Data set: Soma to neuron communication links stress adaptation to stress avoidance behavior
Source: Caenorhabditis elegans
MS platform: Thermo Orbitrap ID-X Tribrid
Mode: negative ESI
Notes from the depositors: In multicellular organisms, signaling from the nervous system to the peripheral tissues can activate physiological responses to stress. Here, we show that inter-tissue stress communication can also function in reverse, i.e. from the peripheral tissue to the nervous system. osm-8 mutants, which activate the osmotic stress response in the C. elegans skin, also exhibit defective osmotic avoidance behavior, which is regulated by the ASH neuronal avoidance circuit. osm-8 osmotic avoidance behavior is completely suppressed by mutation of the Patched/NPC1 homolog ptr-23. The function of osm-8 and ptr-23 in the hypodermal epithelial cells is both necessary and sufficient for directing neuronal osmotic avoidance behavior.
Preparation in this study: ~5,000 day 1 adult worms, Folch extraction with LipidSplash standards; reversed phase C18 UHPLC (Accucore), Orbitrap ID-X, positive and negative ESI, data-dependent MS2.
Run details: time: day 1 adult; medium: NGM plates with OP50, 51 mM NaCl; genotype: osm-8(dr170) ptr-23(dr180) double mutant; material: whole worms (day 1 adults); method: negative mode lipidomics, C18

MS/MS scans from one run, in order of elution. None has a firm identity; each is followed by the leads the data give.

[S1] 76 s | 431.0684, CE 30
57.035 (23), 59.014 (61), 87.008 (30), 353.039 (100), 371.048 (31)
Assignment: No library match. Formula candidates: C14H15N4O12- (score 0.18, explains 100%). Precursor loses C2H4O2 to 371.048. The spectrum may be mixed.

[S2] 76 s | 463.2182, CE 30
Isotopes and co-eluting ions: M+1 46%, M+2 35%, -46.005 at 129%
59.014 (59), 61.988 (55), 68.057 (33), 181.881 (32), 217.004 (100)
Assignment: Best ion formula, uncertain: C21H35O11-. This ion alone may not settle the call. Much of the strong signal is not assigned to this ion.

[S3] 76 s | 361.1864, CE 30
50.854 (21), 59.014 (100, C2H3O2-), 61.686 (22), 75.527 (22), 96.443 (21), 97.066 (31, C6H9O-)
Assignment: The ion is C17H29O8-. A better scan would help confirm this. The spectrum may be mixed.

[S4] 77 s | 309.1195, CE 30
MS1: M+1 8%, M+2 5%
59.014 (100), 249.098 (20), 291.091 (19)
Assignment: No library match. Formula candidates: C12H21O9- (score 0.17, explains 53%); C13H17N4O5- (score 0.08, explains 37%). Precursor loses C2H4O2 to 249.098.

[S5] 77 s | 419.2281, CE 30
59.014 (100, C2H3O2-), 73.030 (26, C3H5O2-), 77.939 (23), 113.061 (50, C6H9O2-), 130.830 (28), 150.027 (28), 358.994 (46)
Assignment: The ion is C20H35O9-. A better scan would help confirm this. The spectrum may be mixed.

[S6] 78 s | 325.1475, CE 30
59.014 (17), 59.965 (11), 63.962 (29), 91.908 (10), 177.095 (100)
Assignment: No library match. Formula candidates: C17H25O4S- (score 0.72, explains 75%). The first would be C17H26O4S as [M-H]-. Assuming C17H25O4S-: main product ions: 177.095 C8H17O2S-, 59.014 C2H3O2-. The spectrum may be mixed.

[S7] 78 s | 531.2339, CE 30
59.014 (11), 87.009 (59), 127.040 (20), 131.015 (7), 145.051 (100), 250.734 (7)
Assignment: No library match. Formula: undetermined. The spectrum may be mixed.

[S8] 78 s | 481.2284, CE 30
57.035 (57, C3H5O-), 59.014 (100, C2H3O2-), 71.054 (56), 87.009 (67, C3H3O3-)
Assignment: Best ion formula, uncertain: C21H37O12-. This ion alone may not settle the call. The spectrum may be mixed.
